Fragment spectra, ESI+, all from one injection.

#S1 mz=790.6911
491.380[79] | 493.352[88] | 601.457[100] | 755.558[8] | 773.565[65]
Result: Ion formula probably C49H92NO6+. Much of the strong signal is not assigned to this ion. Retention time: 1555 s.

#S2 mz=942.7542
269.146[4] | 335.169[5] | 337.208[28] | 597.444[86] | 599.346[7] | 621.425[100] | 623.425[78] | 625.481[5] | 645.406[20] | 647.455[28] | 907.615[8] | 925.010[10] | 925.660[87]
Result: Ion formula probably C61H100NO6+. Much of the strong signal is not assigned to this ion. Retention time: 1556 s.

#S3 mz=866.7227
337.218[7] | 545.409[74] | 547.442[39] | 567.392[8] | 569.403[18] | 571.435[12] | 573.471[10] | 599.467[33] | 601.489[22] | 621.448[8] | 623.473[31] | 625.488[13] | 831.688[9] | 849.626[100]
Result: Ion formula probably C55H96NO6+. Retention time: 1561 s.

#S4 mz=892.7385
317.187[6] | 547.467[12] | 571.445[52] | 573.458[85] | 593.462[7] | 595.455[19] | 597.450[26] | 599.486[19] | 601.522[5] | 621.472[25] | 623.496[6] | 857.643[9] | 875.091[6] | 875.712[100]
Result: C57H98NO6+; most likely C57H94O6 as [M+NH4]+. No structure assigned. Retention time: 1566 s.

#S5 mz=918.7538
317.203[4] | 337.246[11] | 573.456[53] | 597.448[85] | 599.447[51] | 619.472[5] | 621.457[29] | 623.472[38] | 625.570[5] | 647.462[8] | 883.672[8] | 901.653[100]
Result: Ion formula probably C59H100NO6+. Retention time: 1572 s.

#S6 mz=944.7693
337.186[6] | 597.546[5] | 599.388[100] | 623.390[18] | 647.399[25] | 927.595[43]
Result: Ion formula C61H102NO6+; adduct and structure open. A better scan would help confirm this. Much of the strong signal is not assigned to this ion. Retention time: 1576 s.

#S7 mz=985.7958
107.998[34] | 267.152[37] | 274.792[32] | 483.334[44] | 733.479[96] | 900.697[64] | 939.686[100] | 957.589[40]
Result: Ion formula probably C63H105N2O6+. This ion alone may not settle the call. Retention time: 1580 s.

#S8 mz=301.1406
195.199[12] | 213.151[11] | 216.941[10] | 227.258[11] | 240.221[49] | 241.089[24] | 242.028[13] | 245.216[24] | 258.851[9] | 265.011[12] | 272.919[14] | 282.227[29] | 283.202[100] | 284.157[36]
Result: Ion formula probably C16H22NaO4+. A better scan would help confirm this. Much of the strong signal is not assigned to this ion. Retention time: 1581 s.

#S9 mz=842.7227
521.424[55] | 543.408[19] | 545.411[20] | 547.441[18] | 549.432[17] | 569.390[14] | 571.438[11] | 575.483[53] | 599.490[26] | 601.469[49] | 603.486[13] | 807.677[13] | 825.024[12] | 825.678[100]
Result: Ion formula probably C53H96NO6+. Retention time: 1582 s.

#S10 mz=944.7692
337.241[14] [C23H31NO+•] | 339.258[6] | 599.454[52] [C37H61NO5+•] | 623.468[100] [C40H63O5+] | 625.477[15] | 645.463[4] | 647.464[16] | 649.489[6] | 909.666[5] | 927.697[51]
Result: Ion formula probably C61H102NO6+. A better scan would help confirm this. Confidence 0.89. Retention time: 1583 s.

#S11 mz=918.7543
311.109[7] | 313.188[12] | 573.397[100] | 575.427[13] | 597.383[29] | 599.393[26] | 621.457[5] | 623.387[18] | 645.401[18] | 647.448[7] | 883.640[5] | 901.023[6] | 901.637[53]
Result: Ion formula probably C59H100NO6+. Much of the strong signal is not assigned to this ion. Retention time: 1585 s.

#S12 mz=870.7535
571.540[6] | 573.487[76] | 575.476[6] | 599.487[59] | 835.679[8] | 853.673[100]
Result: Ion formula C55H100NO6+; adduct and structure open. Retention time: 1594 s.

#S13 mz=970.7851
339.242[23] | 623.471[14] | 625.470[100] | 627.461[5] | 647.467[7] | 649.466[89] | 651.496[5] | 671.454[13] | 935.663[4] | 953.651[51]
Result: Ion formula probably C63H104NO6+. Retention time: 1596 s.

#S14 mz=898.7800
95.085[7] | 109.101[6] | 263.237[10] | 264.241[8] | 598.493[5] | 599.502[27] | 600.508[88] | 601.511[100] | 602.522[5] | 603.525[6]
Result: Ion formula probably C57H102NO6+. The selected precursor is its M+2 isotope peak. Retention time: 1598 s.

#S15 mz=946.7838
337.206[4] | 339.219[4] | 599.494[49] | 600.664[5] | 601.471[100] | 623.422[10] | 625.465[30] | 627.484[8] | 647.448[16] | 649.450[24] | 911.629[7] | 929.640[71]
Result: Ion formula probably C61H104NO6+. Retention time: 1601 s.

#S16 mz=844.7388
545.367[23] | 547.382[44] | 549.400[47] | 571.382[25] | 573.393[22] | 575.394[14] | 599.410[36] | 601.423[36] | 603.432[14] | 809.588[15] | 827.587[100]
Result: Ion formula probably C53H98NO6+. Much of the strong signal is not assigned to this ion. Retention time: 1603 s.

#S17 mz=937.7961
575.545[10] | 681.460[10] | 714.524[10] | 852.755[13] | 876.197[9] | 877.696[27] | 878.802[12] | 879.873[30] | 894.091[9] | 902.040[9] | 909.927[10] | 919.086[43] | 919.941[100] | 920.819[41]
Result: Ion formula probably C59H105N2O6+. This ion alone may not settle the call. Retention time: 1603 s.

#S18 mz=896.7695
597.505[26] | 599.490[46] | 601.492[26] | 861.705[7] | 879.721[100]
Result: Ion formula C57H102NO6+; adduct and structure open. Much of the strong signal is not assigned to this ion. Retention time: 1605 s.

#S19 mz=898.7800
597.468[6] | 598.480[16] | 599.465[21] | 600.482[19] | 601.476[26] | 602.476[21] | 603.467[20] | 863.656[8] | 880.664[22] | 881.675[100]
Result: Ion formula probably C57H102NO6+. The selected precursor is its M+2 isotope peak. Retention time: 1608 s.

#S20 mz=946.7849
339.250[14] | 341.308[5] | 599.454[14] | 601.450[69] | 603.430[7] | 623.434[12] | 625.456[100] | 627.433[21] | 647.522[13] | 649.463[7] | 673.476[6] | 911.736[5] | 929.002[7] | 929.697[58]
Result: Ion formula probably C61H104NO6+. Much of the strong signal is not assigned to this ion. Retention time: 1617 s.

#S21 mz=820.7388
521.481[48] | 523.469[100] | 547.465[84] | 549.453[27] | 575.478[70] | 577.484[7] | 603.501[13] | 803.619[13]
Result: Ion formula probably C51H98NO6+. A better scan would help confirm this. Retention time: 1622 s.

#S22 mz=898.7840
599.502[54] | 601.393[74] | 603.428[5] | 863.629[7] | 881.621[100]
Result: Ion formula probably C57H104NO6+. Much of the strong signal is not assigned to this ion. Retention time: 1624 s.

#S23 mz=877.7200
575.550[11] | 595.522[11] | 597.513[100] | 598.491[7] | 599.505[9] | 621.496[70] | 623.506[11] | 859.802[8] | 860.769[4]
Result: Ion formula probably C55H96NaO6+. The selected precursor is its M+2 isotope peak. Retention time: 1627 s.

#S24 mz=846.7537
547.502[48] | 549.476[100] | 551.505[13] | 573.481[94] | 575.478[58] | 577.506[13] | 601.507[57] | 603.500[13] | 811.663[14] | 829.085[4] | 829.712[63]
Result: Ion formula C53H100NO6+; adduct and structure open. Retention time: 1629 s.

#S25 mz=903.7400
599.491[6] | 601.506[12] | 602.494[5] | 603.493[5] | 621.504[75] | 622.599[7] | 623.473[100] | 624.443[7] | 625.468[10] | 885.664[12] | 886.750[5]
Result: Ion formula C57H100NaO6+; adduct and structure open. A better scan would help confirm this. Retention time: 1630 s.

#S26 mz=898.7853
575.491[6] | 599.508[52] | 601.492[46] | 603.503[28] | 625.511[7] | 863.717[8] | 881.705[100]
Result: Ion formula probably C57H104NO6+. Much of the strong signal is not assigned to this ion. Retention time: 1634 s.

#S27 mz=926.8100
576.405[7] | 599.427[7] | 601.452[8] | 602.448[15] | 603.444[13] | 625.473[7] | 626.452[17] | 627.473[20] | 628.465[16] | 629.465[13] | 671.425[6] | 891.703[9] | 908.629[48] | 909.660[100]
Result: Ion formula C59H106NO6+; adduct and structure open. The selected precursor is its M+2 isotope peak. Retention time: 1636 s.

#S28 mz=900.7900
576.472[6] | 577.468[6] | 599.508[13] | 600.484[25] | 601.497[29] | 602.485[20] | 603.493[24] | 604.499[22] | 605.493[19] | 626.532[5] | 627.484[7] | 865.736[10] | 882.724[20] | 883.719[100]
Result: Ion formula C57H104NO6+; adduct and structure open. The selected precursor is its M+2 isotope peak. Retention time: 1637 s.

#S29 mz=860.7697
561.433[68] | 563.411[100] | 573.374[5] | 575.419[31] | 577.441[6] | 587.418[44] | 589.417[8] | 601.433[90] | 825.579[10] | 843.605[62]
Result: Ion formula probably C54H102NO6+. A better scan would help confirm this. Much of the strong signal is not assigned to this ion. Retention time: 1638 s.

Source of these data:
Species: Homo sapiens
Instrument: LTQ Velos ETD
Clinical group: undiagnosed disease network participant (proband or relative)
Material: blood plasma
Method: LC-MS/MS lipidomics positive mode
Dataset: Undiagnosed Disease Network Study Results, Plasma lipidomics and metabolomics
